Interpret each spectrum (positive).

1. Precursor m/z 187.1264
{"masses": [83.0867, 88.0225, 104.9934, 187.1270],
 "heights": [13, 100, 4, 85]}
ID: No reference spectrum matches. No confident formula. Small ions: 83.0867 C6H11+. RT = 777 s

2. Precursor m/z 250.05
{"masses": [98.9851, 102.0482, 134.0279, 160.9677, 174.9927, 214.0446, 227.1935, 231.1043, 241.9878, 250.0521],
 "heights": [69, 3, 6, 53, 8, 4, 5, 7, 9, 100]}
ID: Likely inorganic or metal-containing ion. RT = 781 s

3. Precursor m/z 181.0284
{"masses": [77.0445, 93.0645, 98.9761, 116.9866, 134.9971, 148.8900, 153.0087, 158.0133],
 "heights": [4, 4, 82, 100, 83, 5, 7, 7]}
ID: Reads as calcium adduct ion (CaC6H9N2O2+). RT = 774 s

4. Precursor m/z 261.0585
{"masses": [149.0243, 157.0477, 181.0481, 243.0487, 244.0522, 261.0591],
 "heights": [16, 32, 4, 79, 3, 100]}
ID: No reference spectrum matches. No confident formula. RT = 781 s

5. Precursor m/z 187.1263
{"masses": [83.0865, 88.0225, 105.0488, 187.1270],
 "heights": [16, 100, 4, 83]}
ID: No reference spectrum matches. No confident formula. Small ions: 83.0865 C6H11+. RT = 767 s

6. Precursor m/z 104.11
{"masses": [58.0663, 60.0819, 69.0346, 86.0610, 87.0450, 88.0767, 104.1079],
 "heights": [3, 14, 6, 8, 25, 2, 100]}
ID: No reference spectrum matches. No confident formula. Small ions: 88.0767 C4H10NO+, 58.0663 C3H8N+. RT = 782 s

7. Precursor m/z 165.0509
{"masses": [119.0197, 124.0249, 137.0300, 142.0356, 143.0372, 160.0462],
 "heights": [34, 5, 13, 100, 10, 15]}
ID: Reads as magnesium adduct ion (MgC6H9N2O2+). RT = 776 s

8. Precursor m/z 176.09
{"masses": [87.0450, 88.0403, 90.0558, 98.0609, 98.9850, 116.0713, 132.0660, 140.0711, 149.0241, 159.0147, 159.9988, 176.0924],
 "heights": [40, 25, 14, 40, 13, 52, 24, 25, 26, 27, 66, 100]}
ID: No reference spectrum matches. No confident formula. Small ions: 132.0660 C5H10NO3+. RT = 778 s

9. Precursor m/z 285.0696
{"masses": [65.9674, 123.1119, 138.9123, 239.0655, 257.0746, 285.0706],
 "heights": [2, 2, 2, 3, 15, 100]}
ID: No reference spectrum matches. No confident formula. RT = 778 s

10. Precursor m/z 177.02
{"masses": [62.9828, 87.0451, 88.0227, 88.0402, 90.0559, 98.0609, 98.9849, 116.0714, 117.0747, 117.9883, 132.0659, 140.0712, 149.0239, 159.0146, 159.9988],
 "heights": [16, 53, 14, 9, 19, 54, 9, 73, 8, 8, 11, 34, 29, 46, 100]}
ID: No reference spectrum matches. No confident formula. Small ions: 98.0609 C5H8NO+, 88.0402 C3H6NO2+. RT = 773 s

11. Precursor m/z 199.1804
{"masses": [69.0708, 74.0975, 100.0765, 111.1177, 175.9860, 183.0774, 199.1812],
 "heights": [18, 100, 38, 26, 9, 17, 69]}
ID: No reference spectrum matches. No confident formula. Small ions: 111.1177 C8H15+, 100.0765 C5H10NO+, 74.0975 C4H12N+, 69.0708 C5H9+. RT = 767 s

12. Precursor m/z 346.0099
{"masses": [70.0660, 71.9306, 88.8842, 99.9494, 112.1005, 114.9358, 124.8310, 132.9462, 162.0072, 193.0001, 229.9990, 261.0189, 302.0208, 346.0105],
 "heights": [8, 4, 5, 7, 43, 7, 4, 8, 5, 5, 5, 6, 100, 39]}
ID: Reads as iron adduct ion (FeC10H14N2O8+). RT = 774 s

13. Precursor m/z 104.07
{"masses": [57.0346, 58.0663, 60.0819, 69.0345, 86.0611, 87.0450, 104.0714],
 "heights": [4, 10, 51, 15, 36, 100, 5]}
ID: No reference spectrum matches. No confident formula. Small ions: 87.0450 C4H7O2+, 86.0611 C4H8NO+, 60.0819 C3H10N+, 58.0663 C3H8N+. RT = 775 s

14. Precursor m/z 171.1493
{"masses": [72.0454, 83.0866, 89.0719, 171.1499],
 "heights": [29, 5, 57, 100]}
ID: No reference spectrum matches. No confident formula. Small ions: 89.0719 C3H9N2O+, 83.0866 C6H11+, 72.0454 C3H6NO+. RT = 781 s

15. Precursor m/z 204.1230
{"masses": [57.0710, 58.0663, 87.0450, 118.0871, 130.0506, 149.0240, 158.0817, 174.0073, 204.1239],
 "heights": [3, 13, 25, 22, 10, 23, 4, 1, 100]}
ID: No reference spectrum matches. No confident formula. Small ions: 130.0506 C5H8NO3+, 118.0871 C5H12NO2+, 87.0450 C4H7O2+, 57.0710 C4H9+. RT = 771 s

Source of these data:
Organism or sample type: Paenibacillus_sp
Instrument: Q Exactive
Study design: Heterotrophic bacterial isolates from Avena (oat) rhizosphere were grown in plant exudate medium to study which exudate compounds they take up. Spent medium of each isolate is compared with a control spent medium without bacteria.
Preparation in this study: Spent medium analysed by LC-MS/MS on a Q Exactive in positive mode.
Method: Q Exactive, positive mode, LC-MS/MS
Treatment: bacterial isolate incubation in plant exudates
Material: spent medium
Strain: URHA0014
Study: Avena isolates exudates uptake
Tags: Avena, isolates, exudates, uptake
